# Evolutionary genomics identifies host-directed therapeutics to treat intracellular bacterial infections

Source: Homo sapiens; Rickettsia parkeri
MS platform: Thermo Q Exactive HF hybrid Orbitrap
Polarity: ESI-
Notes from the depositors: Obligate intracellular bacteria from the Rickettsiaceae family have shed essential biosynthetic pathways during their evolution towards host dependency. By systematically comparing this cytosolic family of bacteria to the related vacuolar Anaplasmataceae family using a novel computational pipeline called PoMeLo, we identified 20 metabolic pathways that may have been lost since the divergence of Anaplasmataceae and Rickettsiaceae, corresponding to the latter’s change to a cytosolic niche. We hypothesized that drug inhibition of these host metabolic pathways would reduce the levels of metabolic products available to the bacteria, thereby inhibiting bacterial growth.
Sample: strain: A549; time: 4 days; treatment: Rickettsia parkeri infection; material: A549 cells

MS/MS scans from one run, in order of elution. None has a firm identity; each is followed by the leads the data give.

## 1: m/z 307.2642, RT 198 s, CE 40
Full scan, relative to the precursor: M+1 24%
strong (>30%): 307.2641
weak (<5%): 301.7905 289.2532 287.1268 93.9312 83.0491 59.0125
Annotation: Composition C20H35O2-; not identified further. This scan alone may not settle the call.

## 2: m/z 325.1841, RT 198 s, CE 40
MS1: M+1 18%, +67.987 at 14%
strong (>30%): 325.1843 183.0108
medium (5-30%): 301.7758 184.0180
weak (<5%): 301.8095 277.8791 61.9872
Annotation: Composition C18H29O3S-; not identified further. This scan alone may not settle the call.

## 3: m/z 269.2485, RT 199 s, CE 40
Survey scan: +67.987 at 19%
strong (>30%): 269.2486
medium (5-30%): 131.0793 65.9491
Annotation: Best ion formula, uncertain: C17H33O2-. This scan alone may not settle the call.

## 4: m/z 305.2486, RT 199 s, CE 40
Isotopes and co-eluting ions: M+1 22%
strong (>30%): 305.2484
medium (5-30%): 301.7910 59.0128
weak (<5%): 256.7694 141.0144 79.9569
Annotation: Best ion formula, uncertain: C20H33O2-. This scan alone may not settle the call.

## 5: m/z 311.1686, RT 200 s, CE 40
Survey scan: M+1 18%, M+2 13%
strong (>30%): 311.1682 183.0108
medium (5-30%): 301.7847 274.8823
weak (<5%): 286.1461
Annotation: Composition C17H27O3S-; not identified further. This scan alone may not settle the call.

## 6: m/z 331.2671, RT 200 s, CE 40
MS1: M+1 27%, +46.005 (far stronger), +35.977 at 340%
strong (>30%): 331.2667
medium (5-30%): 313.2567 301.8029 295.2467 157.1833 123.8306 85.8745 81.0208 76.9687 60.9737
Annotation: Best ion formula, uncertain: C19H37O4-. What was isolated is the M+2 isotope of that ion.

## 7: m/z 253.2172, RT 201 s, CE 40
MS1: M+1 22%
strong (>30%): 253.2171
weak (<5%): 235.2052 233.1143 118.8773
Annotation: Best ion formula, uncertain: C16H29O2-. This scan alone may not settle the call.

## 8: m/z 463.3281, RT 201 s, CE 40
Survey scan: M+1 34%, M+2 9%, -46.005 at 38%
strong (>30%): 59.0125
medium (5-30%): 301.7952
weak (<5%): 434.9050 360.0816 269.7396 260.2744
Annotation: Best ion formula, uncertain: C24H47O8-.
